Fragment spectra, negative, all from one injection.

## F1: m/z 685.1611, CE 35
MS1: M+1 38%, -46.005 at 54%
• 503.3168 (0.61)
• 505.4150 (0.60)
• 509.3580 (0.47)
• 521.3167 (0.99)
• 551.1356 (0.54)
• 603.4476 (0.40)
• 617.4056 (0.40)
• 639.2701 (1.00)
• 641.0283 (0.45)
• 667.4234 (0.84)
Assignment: Tentative composition C29H33O19-. Some main peaks are unassigned, so the spectrum may be mixed. Observed at 2190 s.

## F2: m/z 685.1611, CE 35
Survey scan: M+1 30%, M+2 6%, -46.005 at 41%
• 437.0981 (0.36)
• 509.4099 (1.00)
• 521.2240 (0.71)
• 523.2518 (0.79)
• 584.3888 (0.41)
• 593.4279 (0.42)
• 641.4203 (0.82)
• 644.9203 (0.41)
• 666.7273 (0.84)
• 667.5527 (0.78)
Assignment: Tentative composition C29H33O19-. Some main peaks are unassigned, so the spectrum may be mixed. Observed at 2194 s.

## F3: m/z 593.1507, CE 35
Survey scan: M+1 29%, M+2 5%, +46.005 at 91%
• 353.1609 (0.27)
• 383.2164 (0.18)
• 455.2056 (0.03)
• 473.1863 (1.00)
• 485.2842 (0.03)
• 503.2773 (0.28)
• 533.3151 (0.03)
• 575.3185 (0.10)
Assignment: Tentative composition C27H29O15-. This scan alone may not settle the call. Observed at 2199 s.

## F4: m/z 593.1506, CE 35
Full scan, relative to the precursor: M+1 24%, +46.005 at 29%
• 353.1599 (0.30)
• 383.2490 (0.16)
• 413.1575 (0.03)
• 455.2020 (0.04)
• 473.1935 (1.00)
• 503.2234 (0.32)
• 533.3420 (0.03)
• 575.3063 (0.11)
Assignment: Tentative composition C27H29O15-. This scan alone may not settle the call. Some main peaks are unassigned, so the spectrum may be mixed. Observed at 2201 s.

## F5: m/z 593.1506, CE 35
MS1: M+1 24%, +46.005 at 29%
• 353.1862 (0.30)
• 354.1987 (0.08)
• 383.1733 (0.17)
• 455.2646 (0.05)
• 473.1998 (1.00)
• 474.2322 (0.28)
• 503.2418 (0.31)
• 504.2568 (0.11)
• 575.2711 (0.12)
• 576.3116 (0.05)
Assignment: Tentative composition C27H29O15-. This scan alone may not settle the call. Some main peaks are unassigned, so the spectrum may be mixed. Observed at 2201 s.

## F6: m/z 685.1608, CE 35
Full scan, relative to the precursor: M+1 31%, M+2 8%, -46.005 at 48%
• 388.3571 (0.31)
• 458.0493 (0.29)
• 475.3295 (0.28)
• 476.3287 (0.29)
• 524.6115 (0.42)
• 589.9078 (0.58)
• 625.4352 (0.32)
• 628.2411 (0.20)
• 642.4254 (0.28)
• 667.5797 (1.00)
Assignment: Tentative composition C29H33O19-. Some main peaks are unassigned, so the spectrum may be mixed. Observed at 2202 s.

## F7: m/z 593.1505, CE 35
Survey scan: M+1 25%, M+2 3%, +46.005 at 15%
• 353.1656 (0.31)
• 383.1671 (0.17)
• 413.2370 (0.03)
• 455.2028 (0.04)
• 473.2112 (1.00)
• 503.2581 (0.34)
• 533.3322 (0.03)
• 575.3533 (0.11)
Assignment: Tentative composition C27H29O15-. This scan alone may not settle the call. Some main peaks are unassigned, so the spectrum may be mixed. Observed at 2203 s.

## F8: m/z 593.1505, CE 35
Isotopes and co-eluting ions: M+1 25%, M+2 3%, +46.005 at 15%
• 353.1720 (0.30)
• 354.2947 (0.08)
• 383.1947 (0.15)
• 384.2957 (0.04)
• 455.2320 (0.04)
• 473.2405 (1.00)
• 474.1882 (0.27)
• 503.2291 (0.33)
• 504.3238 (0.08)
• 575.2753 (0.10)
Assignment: Tentative composition C27H29O15-. This scan alone may not settle the call. Some main peaks are unassigned, so the spectrum may be mixed. Observed at 2204 s.

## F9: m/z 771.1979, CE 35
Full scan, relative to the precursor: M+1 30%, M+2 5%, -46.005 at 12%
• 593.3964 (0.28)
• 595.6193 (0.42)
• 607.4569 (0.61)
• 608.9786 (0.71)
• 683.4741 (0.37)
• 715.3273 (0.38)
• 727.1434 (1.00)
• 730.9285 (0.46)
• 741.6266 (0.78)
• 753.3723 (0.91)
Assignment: Tentative composition C33H39O21-. Some main peaks are unassigned, so the spectrum may be mixed. Observed at 2206 s.

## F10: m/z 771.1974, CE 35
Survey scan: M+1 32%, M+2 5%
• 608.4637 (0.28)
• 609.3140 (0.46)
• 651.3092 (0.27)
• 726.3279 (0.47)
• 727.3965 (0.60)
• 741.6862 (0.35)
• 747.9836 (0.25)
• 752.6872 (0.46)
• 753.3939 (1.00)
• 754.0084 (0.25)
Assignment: Tentative composition C33H39O21-. This scan alone may not settle the call. Some main peaks are unassigned, so the spectrum may be mixed. Observed at 2210 s.

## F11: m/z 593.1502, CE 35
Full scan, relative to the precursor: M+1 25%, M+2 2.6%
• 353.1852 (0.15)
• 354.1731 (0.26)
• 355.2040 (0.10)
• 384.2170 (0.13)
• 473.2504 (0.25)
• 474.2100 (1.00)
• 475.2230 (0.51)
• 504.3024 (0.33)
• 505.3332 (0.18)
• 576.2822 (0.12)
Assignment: Tentative composition C27H29O15-. This scan alone may not settle the call. Some main peaks are unassigned, so the spectrum may be mixed. Observed at 2214 s.

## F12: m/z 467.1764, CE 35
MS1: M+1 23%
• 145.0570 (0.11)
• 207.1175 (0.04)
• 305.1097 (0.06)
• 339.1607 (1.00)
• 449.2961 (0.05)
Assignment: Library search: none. Tentative formulas, best first: C24H27N4O4S- 0.15. Observed at 2221 s.

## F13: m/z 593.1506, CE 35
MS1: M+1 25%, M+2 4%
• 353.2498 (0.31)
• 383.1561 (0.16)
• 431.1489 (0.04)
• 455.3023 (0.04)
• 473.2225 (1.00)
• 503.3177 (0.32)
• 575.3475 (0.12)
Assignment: Tentative composition C27H29O15-. Some main peaks are unassigned, so the spectrum may be mixed. Observed at 2224 s.

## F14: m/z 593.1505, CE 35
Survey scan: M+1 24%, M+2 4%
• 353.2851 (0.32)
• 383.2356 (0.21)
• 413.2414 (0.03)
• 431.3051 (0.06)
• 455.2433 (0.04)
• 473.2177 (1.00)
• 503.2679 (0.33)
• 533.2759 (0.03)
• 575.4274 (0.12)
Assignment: Tentative composition C27H29O15-. This scan alone may not settle the call. Some main peaks are unassigned, so the spectrum may be mixed. Observed at 2226 s.

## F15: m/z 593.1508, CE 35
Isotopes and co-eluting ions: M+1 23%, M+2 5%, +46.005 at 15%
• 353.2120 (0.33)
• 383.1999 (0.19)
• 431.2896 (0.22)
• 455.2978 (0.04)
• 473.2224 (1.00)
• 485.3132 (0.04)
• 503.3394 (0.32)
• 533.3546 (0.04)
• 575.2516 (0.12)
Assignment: Tentative composition C27H29O15-. This scan alone may not settle the call. Some main peaks are unassigned, so the spectrum may be mixed. Observed at 2229 s.

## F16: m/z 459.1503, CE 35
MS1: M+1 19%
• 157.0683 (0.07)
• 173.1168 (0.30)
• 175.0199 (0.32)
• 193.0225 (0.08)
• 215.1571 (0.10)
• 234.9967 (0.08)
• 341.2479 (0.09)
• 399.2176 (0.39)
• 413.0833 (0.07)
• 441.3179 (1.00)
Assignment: Tentative composition C20H27O12-. Some main peaks are unassigned, so the spectrum may be mixed. Observed at 2244 s.

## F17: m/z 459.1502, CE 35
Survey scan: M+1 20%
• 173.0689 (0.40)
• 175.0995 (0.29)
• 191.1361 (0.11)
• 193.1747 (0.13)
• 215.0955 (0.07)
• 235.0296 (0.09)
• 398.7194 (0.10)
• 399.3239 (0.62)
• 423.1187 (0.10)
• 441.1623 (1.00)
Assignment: Tentative composition C20H27O12-. This scan alone may not settle the call. Some main peaks are unassigned, so the spectrum may be mixed. Observed at 2246 s.

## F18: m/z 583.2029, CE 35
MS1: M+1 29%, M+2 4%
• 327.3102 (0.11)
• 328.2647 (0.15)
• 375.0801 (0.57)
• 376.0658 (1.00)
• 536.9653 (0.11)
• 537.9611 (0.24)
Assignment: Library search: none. Formula: undetermined. Observed at 2246 s.

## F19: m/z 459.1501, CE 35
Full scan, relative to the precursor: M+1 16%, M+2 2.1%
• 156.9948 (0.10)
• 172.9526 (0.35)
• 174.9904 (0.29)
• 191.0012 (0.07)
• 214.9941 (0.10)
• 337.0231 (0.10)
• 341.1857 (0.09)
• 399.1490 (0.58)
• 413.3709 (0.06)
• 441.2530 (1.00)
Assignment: Tentative composition C20H27O12-. This scan alone may not settle the call. Some main peaks are unassigned, so the spectrum may be mixed. Observed at 2248 s.

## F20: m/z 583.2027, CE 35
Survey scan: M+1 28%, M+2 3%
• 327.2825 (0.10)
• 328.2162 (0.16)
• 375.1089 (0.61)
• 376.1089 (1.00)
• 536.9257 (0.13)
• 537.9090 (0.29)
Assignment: Tentative composition C27H35O14-. Some main peaks are unassigned, so the spectrum may be mixed. Observed at 2248 s.

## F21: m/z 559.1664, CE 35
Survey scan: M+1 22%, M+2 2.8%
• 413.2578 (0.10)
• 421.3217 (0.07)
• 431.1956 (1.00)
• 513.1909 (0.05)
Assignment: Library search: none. Tentative formulas, best first: C32H26F3N2O2S- 0.40. Observed at 2248 s.

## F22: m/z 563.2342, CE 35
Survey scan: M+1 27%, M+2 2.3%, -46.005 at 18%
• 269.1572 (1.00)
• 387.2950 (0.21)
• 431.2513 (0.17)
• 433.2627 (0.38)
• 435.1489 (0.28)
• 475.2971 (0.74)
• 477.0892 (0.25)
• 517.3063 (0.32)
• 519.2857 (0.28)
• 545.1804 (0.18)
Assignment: Tentative composition C25H39O14-. This scan alone may not settle the call. Some main peaks are unassigned, so the spectrum may be mixed. Observed at 2255 s.

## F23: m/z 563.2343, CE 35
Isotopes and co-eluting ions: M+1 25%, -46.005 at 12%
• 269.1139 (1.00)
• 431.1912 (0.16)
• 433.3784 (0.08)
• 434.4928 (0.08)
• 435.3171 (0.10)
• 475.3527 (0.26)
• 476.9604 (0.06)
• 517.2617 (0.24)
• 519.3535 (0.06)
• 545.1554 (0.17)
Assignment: Tentative composition C25H39O14-. This scan alone may not settle the call. Some main peaks are unassigned, so the spectrum may be mixed. Observed at 2257 s.

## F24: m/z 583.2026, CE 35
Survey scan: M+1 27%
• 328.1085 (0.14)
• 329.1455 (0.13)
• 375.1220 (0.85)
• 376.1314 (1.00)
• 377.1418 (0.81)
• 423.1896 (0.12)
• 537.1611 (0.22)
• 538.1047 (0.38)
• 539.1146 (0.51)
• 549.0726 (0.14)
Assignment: Tentative composition C27H35O14-. This scan alone may not settle the call. Some main peaks are unassigned, so the spectrum may be mixed. Observed at 2261 s.

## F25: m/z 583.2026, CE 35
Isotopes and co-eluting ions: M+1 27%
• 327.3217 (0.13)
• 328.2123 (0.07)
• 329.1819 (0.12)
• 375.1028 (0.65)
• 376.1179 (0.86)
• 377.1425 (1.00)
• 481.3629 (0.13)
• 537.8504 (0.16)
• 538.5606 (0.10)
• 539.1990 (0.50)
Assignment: Tentative composition C27H35O14-. This scan alone may not settle the call. Observed at 2263 s.

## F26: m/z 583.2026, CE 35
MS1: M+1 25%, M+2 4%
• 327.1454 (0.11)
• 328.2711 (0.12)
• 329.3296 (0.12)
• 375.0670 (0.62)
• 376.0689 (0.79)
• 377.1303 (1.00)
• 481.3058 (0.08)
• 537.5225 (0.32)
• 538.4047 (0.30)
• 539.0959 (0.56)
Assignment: Tentative composition C27H35O14-. Some main peaks are unassigned, so the spectrum may be mixed. Observed at 2265 s.

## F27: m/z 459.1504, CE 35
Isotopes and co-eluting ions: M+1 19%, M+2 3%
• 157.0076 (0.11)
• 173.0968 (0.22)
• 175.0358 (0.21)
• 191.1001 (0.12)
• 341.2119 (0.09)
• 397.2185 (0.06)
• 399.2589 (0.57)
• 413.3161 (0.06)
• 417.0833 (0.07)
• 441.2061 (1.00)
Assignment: Tentative composition C20H27O12-. Some main peaks are unassigned, so the spectrum may be mixed. Observed at 2270 s.

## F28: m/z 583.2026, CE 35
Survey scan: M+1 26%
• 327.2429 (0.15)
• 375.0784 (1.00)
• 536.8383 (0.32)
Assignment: Tentative composition C27H35O14-. Estimated probability 0.85. Observed at 2272 s.
Annotated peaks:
  375.0784 = C11H19O14-

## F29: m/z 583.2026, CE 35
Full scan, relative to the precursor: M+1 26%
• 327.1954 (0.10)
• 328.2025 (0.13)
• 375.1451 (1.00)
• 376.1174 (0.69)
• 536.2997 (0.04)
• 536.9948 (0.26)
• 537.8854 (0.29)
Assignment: Tentative composition C27H35O14-. Estimated probability 0.79. Observed at 2272 s.
Annotated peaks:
  376.1174 = C19H20O8-•
  375.1451 = C20H23O7-
  327.1954 = C21H27O3-

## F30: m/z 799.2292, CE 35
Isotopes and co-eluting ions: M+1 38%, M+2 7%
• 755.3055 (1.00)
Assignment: Tentative composition C35H43O21-. This scan alone may not settle the call. Some main peaks are unassigned, so the spectrum may be mixed. Observed at 2273 s.

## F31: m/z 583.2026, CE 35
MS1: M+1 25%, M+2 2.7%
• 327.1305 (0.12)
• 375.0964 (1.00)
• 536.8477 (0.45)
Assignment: Tentative composition C27H35O14-. This scan alone may not settle the call. Observed at 2274 s.

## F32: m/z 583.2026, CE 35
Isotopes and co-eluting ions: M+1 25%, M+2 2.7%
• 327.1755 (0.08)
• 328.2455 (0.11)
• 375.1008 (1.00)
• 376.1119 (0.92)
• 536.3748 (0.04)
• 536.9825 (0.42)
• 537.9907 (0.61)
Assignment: Tentative composition C27H35O14-. This scan alone may not settle the call. Some main peaks are unassigned, so the spectrum may be mixed. Observed at 2274 s.

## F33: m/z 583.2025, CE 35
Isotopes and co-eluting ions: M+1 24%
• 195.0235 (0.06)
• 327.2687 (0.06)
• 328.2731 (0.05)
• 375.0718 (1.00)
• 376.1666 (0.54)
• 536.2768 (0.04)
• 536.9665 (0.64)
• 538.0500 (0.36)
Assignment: Tentative composition C27H35O14-. This scan alone may not settle the call. Estimated probability 0.78. Observed at 2276 s.
Annotated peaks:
  376.1666 = C24H24O4-•
  375.0718 = C18H15O9-

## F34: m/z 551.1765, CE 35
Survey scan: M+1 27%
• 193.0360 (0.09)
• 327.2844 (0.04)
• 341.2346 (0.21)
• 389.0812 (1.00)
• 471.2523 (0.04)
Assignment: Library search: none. Formula: undetermined. Observed at 2278 s.

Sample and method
Listed for the study as a whole: Petroselinum crispum, blank sample
Instrument: LTQ-FT (Thermo Fisher Scientific)
This injection: tissue: root; treatment: cultivation shelf grown, 15N labeled; cultivar: Paramount; organism: Petroselinum crispum
Title: LC-MS analysis of parsley
Accession: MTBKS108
